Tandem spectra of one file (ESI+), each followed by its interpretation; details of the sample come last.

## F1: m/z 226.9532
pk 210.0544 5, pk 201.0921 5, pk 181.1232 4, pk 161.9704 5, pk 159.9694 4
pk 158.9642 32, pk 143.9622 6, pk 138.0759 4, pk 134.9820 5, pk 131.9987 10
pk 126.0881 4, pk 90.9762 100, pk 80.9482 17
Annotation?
Reads as salt cluster ion (C3HO4F3Na3+). RT = 9.0 min

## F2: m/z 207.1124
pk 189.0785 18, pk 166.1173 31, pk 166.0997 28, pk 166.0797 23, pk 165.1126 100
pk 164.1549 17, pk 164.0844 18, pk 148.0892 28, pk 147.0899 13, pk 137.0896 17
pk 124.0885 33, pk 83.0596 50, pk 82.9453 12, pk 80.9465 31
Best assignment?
Ion formula probably C11H15N2O2+. This ion alone may not settle the call. RT = 9.0 min

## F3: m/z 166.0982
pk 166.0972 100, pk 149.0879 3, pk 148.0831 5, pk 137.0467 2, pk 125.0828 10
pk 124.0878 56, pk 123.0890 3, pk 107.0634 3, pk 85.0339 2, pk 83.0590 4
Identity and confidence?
Ion C8H12N3O+, likely [M+H]+ of C8H11N3O; structure open. This scan alone may not settle the call. RT = 9.0 min.
Peaks: 124.0878 = C6H10N3+ (C2H2O lost) | 166.0972 = precursor

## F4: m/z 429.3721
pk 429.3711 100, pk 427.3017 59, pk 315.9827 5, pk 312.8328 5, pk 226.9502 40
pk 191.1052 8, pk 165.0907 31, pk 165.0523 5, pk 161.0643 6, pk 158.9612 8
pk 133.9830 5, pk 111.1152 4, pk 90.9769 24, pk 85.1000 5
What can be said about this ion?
Ion formula probably C29H49O2+. RT = 9.1 min

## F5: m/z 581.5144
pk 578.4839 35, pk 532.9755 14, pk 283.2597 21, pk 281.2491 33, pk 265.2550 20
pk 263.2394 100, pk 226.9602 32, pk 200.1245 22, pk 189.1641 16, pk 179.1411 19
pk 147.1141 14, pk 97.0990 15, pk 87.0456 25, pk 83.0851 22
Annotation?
Composition C36H69O5+; not identified further. This scan alone may not settle the call. Much of the strong signal is not assigned to this ion. RT = 9.1 min

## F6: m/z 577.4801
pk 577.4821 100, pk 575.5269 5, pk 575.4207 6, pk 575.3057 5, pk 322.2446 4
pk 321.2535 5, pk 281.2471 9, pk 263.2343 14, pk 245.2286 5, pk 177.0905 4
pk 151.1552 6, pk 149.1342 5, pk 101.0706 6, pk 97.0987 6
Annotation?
Ion formula probably C36H65O5+. This scan alone may not settle the call. RT = 9.1 min

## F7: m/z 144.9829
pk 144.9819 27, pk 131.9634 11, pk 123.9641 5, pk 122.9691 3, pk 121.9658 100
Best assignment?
Ion formula probably C5H2N2NaS+. This scan alone may not settle the call. Much of the strong signal is not assigned to this ion. RT = 9.2 min

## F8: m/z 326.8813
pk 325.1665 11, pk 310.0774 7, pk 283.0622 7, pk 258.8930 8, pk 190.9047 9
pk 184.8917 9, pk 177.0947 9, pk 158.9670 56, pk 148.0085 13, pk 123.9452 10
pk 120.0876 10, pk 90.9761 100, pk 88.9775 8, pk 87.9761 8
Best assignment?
Not annotated. RT = 9.2 min

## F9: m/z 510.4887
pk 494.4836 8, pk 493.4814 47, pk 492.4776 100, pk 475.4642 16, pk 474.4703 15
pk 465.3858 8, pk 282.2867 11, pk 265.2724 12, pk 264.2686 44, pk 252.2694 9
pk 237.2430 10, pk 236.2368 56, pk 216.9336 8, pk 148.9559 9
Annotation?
Ion C32H64NO3+, likely [M+H]+ of C32H63NO3; structure open. Class: Sphingolipids. This scan alone may not settle the call. RT = 9.2 min.
Peaks: 236.2368 = C16H30N+ | 252.2694 = C17H34N+ | 264.2686 = C18H34N+ | 474.4703 = C32H60NO+ (2 H2O lost) | 492.4776 = C32H62NO2+ (H2O lost)

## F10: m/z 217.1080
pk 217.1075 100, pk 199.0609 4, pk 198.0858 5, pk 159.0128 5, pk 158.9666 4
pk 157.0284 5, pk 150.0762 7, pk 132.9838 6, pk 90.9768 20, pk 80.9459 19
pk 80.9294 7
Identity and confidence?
Likely inorganic or metal-containing ion. This scan alone may not settle the call. RT = 9.2 min

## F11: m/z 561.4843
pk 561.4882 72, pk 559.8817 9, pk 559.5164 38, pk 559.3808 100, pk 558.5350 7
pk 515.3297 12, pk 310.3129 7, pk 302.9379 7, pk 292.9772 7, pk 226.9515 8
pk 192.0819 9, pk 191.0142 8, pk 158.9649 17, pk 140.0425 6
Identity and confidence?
Ion formula probably C34H66NaO4+. This ion alone may not settle the call. RT = 9.3 min

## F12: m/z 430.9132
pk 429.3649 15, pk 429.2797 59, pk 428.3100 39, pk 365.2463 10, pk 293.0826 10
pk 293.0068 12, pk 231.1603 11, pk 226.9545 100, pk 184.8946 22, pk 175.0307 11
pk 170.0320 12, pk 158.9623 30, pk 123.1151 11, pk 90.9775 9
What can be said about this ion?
Likely inorganic or metal-containing ion. This scan alone may not settle the call. RT = 9.3 min

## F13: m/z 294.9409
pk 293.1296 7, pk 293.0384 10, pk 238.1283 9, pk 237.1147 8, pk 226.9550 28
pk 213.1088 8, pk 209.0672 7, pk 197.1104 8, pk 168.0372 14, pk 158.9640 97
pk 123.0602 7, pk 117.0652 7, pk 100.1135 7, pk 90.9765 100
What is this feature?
Likely inorganic or metal-containing ion. RT = 9.3 min

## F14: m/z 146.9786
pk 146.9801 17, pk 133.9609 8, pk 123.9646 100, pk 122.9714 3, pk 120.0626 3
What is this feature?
Likely inorganic or metal-containing ion. RT = 9.3 min

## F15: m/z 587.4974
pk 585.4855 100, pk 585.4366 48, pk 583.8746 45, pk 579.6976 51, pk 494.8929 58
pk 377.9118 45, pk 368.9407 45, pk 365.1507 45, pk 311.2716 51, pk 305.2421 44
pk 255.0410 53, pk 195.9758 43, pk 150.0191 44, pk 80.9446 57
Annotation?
Ion formula probably C36H68NaO4+. This scan alone may not settle the call. RT = 9.3 min

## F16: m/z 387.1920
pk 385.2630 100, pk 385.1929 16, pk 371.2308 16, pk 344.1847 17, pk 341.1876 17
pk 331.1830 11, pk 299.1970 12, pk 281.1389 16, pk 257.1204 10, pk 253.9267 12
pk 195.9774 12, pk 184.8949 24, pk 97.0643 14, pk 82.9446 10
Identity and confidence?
Ion formula probably C21H27N2O5+. RT = 9.3 min

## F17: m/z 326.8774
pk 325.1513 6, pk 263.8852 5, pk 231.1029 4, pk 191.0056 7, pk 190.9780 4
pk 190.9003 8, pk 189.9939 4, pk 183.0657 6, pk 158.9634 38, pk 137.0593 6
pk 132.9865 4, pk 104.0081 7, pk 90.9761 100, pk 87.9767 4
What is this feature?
Reads as salt cluster ion (C2H4O4Cl2F3Na3K+). This scan alone may not settle the call. RT = 9.3 min

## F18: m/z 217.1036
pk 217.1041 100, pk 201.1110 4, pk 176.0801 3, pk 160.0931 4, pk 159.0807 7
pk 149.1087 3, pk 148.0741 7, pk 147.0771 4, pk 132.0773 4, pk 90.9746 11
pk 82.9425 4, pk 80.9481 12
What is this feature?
Likely inorganic or metal-containing ion. This scan alone may not settle the call. RT = 9.4 min

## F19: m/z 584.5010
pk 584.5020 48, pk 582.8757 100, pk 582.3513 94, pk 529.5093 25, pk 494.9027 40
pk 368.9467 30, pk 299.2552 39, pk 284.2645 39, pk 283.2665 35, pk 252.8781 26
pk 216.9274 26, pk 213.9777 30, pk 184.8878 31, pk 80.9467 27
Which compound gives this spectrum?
Composition C36H67NNaO3+; not identified further. This ion alone may not settle the call. Much of the strong signal is not assigned to this ion. RT = 9.4 min

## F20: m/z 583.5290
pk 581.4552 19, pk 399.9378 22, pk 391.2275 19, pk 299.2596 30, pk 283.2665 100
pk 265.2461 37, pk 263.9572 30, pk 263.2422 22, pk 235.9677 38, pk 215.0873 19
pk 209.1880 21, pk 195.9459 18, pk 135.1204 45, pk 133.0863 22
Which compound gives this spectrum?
Ion formula probably C36H71O5+. Much of the strong signal is not assigned to this ion. RT = 9.4 min

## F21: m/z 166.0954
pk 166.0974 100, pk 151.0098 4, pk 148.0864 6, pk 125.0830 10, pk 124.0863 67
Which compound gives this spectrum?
Ion C8H12N3O+, likely [M+H]+ of C8H11N3O; structure open. RT = 9.4 min.
Possible structures for C8H11N3O [M+H]+ (probability): CC(=O)Nc1ccc(C)c(N)n1 (in silico) (8%) | CC(=O)Nc1cc(C)cc(N)n1 (in silico) (4%) | CC(=O)Nc1nc(N)ccc1C (in silico) (3%) | other (85%)
Peaks: 124.0863 = C6H10N3+ (C2H2O lost) | 148.0864 = C8H10N3+ (H2O lost) | 166.0974 = precursor

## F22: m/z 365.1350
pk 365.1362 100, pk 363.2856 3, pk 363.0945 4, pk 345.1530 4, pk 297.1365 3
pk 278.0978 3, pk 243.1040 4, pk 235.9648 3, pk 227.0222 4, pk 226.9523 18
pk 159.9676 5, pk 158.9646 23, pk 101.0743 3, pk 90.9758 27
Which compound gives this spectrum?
Ion formula probably C20H22NaO5+. This scan alone may not settle the call. RT = 9.5 min

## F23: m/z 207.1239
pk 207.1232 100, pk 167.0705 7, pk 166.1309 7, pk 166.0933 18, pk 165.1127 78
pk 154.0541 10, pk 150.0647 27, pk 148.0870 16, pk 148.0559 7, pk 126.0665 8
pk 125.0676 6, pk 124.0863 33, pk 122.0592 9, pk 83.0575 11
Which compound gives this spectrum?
Ion C10H15N4O+, likely [M+H]+ of C10H14N4O; structure open. RT = 9.5 min.
Peaks: 122.0592 = C7H8NO+ (C3H7N3 lost) | 124.0863 = C6H10N3+ (C4H5NO lost) | 126.0665 = C5H8N3O+ (C5H7N lost) | 148.0870 = C8H10N3+ (C2H5NO lost) | 165.1127 = C8H13N4+ (C2H2O lost) | 207.1232 = precursor

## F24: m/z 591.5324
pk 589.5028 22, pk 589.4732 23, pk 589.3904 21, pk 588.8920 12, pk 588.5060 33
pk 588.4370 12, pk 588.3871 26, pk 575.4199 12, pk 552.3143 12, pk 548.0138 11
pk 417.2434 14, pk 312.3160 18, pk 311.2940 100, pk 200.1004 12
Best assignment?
Composition C38H71O4+; not identified further. This scan alone may not settle the call. Much of the strong signal is not assigned to this ion. RT = 9.5 min

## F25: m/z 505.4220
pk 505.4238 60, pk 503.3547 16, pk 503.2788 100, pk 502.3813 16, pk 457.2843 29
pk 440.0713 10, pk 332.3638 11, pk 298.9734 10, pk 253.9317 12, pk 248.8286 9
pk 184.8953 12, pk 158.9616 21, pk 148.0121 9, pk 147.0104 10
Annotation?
Composition C30H58NaO4+; not identified further. This ion alone may not settle the call. Much of the strong signal is not assigned to this ion. RT = 9.5 min

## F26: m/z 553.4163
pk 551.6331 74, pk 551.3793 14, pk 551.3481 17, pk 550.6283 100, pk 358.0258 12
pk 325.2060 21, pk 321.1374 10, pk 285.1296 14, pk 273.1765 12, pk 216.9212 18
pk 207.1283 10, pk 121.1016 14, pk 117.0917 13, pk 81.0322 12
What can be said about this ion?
Fragments with one fitting formula: 121.1016 C9H13+, 117.0917 C6H13O2+. RT = 9.6 min

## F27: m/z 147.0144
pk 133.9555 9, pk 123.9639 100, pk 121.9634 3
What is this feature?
Likely inorganic or metal-containing ion. RT = 9.7 min

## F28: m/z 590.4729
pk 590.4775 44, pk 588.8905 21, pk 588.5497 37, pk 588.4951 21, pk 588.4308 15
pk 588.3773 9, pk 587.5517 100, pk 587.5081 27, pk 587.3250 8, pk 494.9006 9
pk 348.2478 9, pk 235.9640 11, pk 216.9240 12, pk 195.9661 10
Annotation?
Ion formula probably C34H65NNaO5+. This scan alone may not settle the call. Much of the strong signal is not assigned to this ion. RT = 9.7 min

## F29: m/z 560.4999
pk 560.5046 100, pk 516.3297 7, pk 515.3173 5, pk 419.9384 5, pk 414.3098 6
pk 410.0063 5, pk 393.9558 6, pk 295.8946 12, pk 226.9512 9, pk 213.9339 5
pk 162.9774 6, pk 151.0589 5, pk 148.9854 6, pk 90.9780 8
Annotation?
Ion formula probably C36H66NO3+. This scan alone may not settle the call. RT = 9.8 min

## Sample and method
Source: Homo sapiens
MS platform: impact
Extract: ethanol-water (9:1)
Time: day 12
Method: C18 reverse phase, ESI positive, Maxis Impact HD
Clinical group: healthy
Material: feces
Data set: Malawi Legume Study
MassIVE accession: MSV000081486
